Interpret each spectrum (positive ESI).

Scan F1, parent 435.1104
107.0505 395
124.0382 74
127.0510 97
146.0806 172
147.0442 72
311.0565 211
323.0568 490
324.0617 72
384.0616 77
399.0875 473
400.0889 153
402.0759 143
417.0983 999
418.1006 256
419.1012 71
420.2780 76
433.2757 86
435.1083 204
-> Ion C24H19O8+, likely [M+H]+ of C24H18O8; structure open. Estimated probability 0.89. It comes off at 246 s.
Peak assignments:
- 107.0505 C7H7O+
- 147.0442 C9H7O2+
- 311.0565 C17H11O6+
- 323.0568 C18H11O6+
- 399.0875 C24H15O6+ loss of 2 H2O
- 417.0983 C24H17O7+ loss of H2O
- 435.1083 C24H19O8+ (precursor)

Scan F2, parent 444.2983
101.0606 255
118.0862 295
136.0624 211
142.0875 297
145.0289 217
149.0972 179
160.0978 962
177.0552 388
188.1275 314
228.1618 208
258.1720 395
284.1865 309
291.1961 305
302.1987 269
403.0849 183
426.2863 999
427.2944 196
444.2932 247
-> Ion formula C23H42NO7+; adduct and structure open. This scan alone may not settle the call. Estimated probability 0.94. It comes off at 246 s.
Peak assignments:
- 101.0606 C5H9O2+
- 118.0862 C5H12NO2+
- 142.0875 C7H12NO2+
- 145.0289 C9H5O2+
- 149.0972 C10H13O+
- 160.0978 C7H14NO3+
- 177.0552 C10H9O3+
- 188.1275 C9H18NO3+
- 258.1720 C13H24NO4+
- 284.1865 C15H26NO4+
- 302.1987 C15H28NO5+
- 426.2863 C23H40NO6+ loss of H2O
- 444.2932 C23H42NO7+ (precursor)

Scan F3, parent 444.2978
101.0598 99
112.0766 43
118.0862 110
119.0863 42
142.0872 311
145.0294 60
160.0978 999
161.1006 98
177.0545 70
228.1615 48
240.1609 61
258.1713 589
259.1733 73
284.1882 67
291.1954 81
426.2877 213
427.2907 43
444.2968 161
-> Ion formula C23H42NO7+; adduct and structure open. This scan alone may not settle the call. Estimated probability 0.93. It comes off at 247 s.
Peak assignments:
- 101.0598 C5H9O2+
- 112.0766 C6H10NO+
- 118.0862 C5H12NO2+
- 119.0863 C9H11+
- 142.0872 C7H12NO2+
- 145.0294 C9H5O2+
- 160.0978 C7H14NO3+
- 177.0545 C10H9O3+
- 228.1615 C12H22NO3+
- 240.1609 C13H22NO3+
- 258.1713 C13H24NO4+
- 284.1882 C15H26NO4+
- 426.2877 C23H40NO6+ loss of H2O
- 444.2968 C23H42NO7+ (precursor)

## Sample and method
Sample origin: Ceratotherium simum simum
Mass spectrometer: maXis
Preparation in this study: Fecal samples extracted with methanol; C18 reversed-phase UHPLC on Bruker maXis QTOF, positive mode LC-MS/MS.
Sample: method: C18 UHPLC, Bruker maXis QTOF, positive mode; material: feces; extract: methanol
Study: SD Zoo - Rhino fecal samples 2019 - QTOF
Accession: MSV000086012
